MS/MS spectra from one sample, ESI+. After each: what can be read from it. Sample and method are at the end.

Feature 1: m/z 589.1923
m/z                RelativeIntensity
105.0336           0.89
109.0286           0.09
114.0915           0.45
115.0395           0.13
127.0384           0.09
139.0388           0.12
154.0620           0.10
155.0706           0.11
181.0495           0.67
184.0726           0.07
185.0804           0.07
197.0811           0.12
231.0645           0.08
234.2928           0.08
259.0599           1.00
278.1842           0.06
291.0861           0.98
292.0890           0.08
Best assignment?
Fragments with one fitting formula: 155.0706 C8H11O3+, 139.0388 C7H7O3+, 115.0395 C5H7O3+, 114.0915 C6H12NO+, 109.0286 C6H5O2+. It comes off at 172 s.

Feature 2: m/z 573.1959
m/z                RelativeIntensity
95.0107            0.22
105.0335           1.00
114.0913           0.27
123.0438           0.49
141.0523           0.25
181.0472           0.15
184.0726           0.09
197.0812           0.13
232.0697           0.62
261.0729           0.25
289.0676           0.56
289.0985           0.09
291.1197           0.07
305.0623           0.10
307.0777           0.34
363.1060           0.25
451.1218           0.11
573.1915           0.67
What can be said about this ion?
Fragments with one fitting formula: 123.0438 C7H7O2+, 114.0913 C6H12NO+. It comes off at 172 s.

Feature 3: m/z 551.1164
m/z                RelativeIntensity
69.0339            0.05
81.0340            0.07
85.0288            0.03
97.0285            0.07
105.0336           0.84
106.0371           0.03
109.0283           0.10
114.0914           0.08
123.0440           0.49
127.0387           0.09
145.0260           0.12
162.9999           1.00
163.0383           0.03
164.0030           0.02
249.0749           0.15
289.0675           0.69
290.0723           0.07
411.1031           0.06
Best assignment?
Fragments with one fitting formula: 127.0387 C6H7O3+, 123.0440 C7H7O2+, 114.0914 C6H12NO+, 109.0283 C6H5O2+, 97.0285 C5H5O2+, 81.0340 C5H5O+, 69.0339 C4H5O+. It comes off at 173 s.

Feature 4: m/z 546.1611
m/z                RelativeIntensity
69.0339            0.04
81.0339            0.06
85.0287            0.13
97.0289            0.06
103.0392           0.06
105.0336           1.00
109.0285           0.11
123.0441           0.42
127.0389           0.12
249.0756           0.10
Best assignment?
Fragments with one fitting formula: 127.0389 C6H7O3+, 123.0441 C7H7O2+, 109.0285 C6H5O2+, 103.0392 C4H7O3+, 97.0289 C5H5O2+, 85.0287 C4H5O2+, 81.0339 C5H5O+. It comes off at 174 s.

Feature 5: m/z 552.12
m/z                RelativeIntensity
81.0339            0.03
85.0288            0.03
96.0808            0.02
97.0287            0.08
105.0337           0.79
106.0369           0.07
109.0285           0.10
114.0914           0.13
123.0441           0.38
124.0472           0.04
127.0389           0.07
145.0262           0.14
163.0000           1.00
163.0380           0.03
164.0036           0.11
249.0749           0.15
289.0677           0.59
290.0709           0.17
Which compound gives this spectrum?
Fragments with one fitting formula: 127.0389 C6H7O3+, 123.0441 C7H7O2+, 114.0914 C6H12NO+, 109.0285 C6H5O2+, 97.0287 C5H5O2+. It comes off at 174 s.

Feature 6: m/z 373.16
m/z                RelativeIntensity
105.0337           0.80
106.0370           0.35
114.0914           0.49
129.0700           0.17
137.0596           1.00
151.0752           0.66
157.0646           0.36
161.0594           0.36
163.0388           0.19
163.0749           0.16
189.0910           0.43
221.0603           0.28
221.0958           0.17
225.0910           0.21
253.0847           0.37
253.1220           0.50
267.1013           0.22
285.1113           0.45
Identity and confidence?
Fragments with one fitting formula: 129.0700 C10H9+, 114.0914 C6H12NO+. It comes off at 174 s.

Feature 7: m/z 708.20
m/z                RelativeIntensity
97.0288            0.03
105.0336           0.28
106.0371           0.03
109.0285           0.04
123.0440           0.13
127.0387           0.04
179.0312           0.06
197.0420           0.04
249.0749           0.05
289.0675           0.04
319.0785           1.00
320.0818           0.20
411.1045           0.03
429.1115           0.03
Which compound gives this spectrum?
C34H36NaO15+; most likely C34H36O15 as [M+Na]+. No structure assigned. What was isolated is the M+1 isotope of that ion. Confidence 0.75. It comes off at 176 s.

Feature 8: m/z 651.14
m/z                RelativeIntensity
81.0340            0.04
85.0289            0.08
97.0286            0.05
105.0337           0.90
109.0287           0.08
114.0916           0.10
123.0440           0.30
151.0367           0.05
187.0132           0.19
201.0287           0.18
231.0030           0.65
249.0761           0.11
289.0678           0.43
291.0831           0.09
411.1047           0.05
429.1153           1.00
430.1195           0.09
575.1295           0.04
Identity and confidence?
Fragments with one fitting formula: 123.0440 C7H7O2+, 114.0916 C6H12NO+, 109.0287 C6H5O2+, 85.0289 C4H5O2+. It comes off at 179 s.

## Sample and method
Source: Euphorbiaceae
Mass spectrometer: Q-Exactive Plus
Preparation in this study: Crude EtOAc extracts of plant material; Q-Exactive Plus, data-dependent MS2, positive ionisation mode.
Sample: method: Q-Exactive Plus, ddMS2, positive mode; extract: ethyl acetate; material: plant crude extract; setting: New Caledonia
Data set: New Caledonian Euphorbiaceae part1
Repository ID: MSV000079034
